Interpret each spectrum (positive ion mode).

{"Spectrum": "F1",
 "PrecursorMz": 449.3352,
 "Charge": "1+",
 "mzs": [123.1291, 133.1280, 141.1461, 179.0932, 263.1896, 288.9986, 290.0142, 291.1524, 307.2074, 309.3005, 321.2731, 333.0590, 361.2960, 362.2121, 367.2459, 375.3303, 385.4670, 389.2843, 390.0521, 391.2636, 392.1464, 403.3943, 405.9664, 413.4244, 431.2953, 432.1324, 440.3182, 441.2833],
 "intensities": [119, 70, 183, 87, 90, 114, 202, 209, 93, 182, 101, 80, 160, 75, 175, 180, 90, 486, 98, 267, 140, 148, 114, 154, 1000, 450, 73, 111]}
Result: Tentative composition C26H45N2O4+. A better scan would help confirm this. tR 5219 s.

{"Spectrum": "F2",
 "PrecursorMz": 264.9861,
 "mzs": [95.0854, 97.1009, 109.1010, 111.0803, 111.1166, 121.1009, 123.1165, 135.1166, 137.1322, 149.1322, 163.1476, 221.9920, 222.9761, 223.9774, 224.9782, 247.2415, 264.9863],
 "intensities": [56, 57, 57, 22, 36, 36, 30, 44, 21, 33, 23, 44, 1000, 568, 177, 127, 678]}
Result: Precursor loses C2H2O to 222.9761. tR 5186 s.

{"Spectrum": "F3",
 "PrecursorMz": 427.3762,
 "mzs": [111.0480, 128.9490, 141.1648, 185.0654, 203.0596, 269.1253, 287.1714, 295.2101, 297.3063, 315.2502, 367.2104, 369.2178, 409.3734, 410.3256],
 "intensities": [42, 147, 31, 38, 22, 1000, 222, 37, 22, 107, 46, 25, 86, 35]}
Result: Composition C26H51O4+; not identified further. A better scan would help confirm this. Some main peaks are unassigned, so the spectrum may be mixed. tR 5186 s.

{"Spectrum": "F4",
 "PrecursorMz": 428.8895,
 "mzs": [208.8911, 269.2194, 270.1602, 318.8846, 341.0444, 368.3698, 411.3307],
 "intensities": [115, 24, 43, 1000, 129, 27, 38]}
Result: Composition C9H16Cl6O4P+; not identified further. A better scan would help confirm this. tR 5212 s.

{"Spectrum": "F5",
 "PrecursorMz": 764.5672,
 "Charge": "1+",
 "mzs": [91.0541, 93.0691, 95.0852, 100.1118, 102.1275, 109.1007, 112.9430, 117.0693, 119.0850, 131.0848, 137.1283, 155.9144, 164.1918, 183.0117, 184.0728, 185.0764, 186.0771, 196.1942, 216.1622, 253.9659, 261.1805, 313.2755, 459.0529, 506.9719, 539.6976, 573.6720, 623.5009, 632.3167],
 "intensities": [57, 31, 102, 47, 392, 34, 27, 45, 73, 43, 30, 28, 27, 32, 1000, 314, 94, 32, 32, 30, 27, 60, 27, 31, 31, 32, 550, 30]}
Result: Fragments with one fitting formula: 119.0850 C9H11+, 102.1275 C6H16N+, 95.0852 C7H11+, 91.0541 C7H7+. tR 5180 s.

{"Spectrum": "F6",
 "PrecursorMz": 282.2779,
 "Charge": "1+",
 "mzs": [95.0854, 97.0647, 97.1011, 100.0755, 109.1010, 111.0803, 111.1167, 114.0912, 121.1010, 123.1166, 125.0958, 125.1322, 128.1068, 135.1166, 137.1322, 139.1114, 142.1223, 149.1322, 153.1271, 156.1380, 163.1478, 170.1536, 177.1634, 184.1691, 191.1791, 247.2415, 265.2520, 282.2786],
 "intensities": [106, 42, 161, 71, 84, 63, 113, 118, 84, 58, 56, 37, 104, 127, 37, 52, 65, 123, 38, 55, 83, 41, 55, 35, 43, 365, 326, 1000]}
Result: Tentatively the lipid FA 18:1 amide (C18H35NO, [M+H]+). tR 5199 s.
Peaks:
95.0854 C7H11+
97.0647 C6H9O+
97.1011 C7H13+
100.0755 C5H10NO+
109.1010 C8H13+
111.0803 C7H11O+
111.1167 C8H15+
114.0912 C6H12NO+
121.1010 C9H13+
123.1166 C9H15+
125.0958 C8H13O+
125.1322 C9H17+
128.1068 C7H14NO+
135.1166 C10H15+
137.1322 C10H17+
139.1114 C9H15O+
142.1223 C8H16NO+
149.1322 C11H17+
153.1271 C10H17O+
156.1380 C9H18NO+
170.1536 C10H20NO+
184.1691 C11H22NO+ (C7H14 lost)
247.2415 C18H31+ (H2O + NH3 lost)
265.2520 C18H33O+ (NH3 lost)
282.2786 precursor

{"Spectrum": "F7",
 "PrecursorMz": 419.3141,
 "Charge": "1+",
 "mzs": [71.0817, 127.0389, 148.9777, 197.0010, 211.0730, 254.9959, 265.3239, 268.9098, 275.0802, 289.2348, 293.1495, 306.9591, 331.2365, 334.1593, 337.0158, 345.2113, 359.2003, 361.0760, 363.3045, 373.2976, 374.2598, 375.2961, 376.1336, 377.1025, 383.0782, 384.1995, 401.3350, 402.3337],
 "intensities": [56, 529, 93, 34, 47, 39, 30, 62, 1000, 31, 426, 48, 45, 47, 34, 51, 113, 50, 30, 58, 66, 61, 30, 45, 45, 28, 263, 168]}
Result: Tentative composition C26H43O4+. A better scan would help confirm this. Some main peaks are unassigned, so the spectrum may be mixed. tR 5180 s.

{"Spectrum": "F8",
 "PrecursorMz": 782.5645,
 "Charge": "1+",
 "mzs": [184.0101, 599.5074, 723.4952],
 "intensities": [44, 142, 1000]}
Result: Tentative composition C44H81NO8P+. A better scan would help confirm this. tR 5213 s.
Peaks:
599.5074 C42H65NO+•
723.4952 C41H72O8P+ (C3H9N lost)

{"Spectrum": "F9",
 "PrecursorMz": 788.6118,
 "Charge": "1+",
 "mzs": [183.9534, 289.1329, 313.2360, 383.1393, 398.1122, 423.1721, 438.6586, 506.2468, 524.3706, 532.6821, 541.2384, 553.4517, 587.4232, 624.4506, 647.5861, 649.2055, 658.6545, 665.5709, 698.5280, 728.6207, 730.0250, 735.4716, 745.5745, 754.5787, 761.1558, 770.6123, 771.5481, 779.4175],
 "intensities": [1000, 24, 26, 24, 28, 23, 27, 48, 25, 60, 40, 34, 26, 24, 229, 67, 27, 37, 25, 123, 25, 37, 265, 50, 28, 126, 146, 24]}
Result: Tentative composition C44H87NO8P+. tR 5214 s.

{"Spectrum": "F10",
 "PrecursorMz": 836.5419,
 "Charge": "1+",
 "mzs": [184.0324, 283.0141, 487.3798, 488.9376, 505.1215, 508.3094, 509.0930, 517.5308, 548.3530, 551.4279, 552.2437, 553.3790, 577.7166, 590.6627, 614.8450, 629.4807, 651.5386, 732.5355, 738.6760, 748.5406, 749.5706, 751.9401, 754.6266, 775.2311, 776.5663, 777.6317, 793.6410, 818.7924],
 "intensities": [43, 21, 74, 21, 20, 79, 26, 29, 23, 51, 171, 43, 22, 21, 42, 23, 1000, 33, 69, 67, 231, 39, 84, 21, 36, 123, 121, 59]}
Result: Tentative composition C46H79NO10P+. tR 5206 s.

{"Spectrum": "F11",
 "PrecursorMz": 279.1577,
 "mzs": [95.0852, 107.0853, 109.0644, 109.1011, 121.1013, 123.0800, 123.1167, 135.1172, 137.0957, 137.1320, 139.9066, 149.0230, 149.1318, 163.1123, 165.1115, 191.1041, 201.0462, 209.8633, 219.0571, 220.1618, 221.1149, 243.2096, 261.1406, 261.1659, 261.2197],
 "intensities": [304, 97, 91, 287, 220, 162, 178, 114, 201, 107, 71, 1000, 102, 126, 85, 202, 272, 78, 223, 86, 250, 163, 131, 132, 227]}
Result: C16H23O4+; most likely C16H22O4 as [M+H]+. No structure assigned. Class: Benzene and substituted derivatives. tR 5204 s.
Peaks:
95.0852 C7H11+
107.0853 C8H11+
109.0644 C7H9O+
109.1011 C8H13+
121.1013 C9H13+
123.0800 C8H11O+
123.1167 C9H15+
135.1172 C10H15+
137.0957 C9H13O+
137.1320 C10H17+
149.0230 C8H5O3+
149.1318 C11H17+
163.1123 C11H15O+
165.1115 C7H17O4+
Chance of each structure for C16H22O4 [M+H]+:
Dibutyl phthalate, CCCCOC(=O)c1ccccc1C(=O)OCCCC, p=0.30
Diisobutyl phthalate, CC(C)COC(=O)c1ccccc1C(=O)OCC(C)C, p=0.07
other, p=0.63

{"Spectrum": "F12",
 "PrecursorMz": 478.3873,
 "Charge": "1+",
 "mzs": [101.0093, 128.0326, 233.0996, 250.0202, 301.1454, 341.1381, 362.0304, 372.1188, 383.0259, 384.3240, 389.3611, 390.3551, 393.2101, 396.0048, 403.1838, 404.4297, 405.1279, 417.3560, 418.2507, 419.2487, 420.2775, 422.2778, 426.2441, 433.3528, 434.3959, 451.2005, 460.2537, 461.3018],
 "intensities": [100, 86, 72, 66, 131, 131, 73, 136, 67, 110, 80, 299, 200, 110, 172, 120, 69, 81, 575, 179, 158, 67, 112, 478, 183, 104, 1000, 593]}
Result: Tentative composition C29H52NO4+. A better scan would help confirm this. tR 5183 s.

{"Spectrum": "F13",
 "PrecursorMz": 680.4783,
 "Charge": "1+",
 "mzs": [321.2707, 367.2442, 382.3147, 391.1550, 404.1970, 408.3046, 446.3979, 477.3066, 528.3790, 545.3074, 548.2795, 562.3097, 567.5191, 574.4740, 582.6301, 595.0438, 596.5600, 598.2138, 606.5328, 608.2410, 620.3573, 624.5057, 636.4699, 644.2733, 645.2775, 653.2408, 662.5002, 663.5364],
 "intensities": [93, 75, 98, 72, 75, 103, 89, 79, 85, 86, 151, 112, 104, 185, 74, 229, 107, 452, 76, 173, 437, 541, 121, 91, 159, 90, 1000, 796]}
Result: Tentative composition C42H67NO4P+. Another ion of the same compound would help confirm this. Some main peaks are unassigned, so the spectrum may be mixed. tR 5189 s.

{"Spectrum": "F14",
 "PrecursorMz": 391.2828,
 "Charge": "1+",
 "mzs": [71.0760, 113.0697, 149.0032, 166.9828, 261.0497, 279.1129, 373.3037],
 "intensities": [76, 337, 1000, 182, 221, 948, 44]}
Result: Tentative composition C24H39O4+. A better scan would help confirm this. Some main peaks are unassigned, so the spectrum may be mixed. tR 5208 s.

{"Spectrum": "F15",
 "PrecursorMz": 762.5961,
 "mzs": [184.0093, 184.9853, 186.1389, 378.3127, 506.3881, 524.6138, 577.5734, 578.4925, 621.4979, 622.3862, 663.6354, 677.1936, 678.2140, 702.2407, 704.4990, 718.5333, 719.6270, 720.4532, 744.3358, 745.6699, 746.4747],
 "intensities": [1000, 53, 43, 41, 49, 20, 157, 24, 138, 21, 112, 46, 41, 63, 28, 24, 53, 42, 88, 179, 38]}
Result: Tentative composition C42H85NO8P+. tR 5197 s.

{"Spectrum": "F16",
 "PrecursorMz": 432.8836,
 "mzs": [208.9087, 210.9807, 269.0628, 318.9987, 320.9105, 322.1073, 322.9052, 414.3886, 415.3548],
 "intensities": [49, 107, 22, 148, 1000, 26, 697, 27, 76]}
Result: Likely inorganic or metal-containing ion. tR 5210 s.

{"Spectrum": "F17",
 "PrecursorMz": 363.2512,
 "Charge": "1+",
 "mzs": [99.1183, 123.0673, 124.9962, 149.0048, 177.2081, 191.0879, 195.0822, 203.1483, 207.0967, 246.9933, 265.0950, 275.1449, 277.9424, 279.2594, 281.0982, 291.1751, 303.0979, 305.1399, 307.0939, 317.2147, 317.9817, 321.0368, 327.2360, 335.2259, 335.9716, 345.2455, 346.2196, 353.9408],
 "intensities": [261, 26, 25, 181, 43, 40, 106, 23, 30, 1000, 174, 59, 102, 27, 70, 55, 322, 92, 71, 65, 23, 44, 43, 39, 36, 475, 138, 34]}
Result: Tentative composition C22H35O4+. Some main peaks are unassigned, so the spectrum may be mixed. tR 5198 s.

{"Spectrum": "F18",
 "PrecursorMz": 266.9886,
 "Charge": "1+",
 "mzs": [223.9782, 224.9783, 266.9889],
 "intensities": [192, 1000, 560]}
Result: Likely inorganic or metal-containing ion. tR 5193 s.

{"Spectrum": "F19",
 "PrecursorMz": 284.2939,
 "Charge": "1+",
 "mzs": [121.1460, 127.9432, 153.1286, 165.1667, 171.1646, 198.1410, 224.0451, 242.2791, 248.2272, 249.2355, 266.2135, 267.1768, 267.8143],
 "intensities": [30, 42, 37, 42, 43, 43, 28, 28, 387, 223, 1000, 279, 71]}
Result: Tentative composition C18H38NO+. tR 5192 s.

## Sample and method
Source: Mus musculus
Acquired on: LTQ Orbitrap Velos
Run details: material: brain cortex; treatment: wild-type West Nile virus; extract: MPLEx chloroform/methanol, lipid phase; strain: C57BL/6J; time: 2 days; method: LC-MS/MS lipidomics, positive mode, C18 150 mm
Study: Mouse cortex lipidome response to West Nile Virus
